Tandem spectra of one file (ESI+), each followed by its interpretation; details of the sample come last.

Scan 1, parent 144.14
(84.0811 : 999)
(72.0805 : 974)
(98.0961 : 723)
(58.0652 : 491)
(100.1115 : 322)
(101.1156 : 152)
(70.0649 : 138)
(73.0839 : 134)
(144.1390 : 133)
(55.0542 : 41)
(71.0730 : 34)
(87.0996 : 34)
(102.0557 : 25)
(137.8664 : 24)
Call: Small ions: 84.0811 C5H10N+, 72.0805 C4H10N+, 70.0649 C4H8N+, 58.0652 C3H8N+. No confident formula. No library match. Observed at 10.0 min.

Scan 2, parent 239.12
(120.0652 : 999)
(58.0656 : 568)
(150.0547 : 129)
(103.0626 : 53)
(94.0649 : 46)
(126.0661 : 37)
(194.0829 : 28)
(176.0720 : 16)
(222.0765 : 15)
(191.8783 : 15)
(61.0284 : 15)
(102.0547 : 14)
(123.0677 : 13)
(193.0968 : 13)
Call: Possibly a dimer of the ion at 120.0652. Small ions: 58.0656 C3H8N+. No confident formula. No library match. Observed at 9.8 min.

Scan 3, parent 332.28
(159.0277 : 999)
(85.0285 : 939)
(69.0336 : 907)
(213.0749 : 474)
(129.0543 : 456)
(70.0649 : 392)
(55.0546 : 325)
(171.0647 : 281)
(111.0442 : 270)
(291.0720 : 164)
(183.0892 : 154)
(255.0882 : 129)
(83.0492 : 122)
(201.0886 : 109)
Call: Small ions: 129.0543 C6H9O3+, 111.0442 C6H7O2+, 85.0285 C4H5O2+, 83.0492 C5H7O+, 70.0649 C4H8N+, 69.0336 C4H5O+, 55.0546 C4H7+. No confident formula. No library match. Observed at 9.8 min.

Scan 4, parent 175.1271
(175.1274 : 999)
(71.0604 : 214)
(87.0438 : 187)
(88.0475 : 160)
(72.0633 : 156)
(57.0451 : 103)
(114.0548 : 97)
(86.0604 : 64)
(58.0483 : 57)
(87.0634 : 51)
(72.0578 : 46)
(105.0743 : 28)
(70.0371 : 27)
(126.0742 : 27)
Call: Ion C7H16N3O2+, likely [M+H]+ of C7H15N3O2; structure open. Class: Carboxylic acids and derivatives. What was isolated is the M+1 isotope of that ion. Observed at 9.8 min.

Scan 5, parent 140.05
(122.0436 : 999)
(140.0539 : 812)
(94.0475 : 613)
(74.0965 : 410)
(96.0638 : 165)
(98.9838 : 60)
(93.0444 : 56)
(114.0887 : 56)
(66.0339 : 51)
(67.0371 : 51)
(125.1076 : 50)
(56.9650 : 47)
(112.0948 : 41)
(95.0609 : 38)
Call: No confident formula. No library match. Observed at 10.0 min.

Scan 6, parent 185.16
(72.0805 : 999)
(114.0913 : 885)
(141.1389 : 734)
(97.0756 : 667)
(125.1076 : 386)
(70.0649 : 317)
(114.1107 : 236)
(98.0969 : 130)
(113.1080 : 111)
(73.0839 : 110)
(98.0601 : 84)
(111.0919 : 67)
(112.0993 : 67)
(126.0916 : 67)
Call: No confident formula. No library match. Observed at 10.0 min.

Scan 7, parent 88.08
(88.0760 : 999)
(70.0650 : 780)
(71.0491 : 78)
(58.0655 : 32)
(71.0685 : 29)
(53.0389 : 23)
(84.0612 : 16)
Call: No confident formula. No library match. Observed at 9.9 min.

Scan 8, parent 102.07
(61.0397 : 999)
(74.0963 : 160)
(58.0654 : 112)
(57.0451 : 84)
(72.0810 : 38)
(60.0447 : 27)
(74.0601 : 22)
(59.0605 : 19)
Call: No confident formula. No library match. Observed at 9.9 min.

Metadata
Sample origin: Homo sapiens
MS platform: Q Exactive
Clinical group: resistant hypertension patients
Smoking: NonSmoker
Extract: chloroform/methanol/water (1:3:1)
Material: urine
Method: pHILIC, Q Exactive, positive mode MS/MS
Project: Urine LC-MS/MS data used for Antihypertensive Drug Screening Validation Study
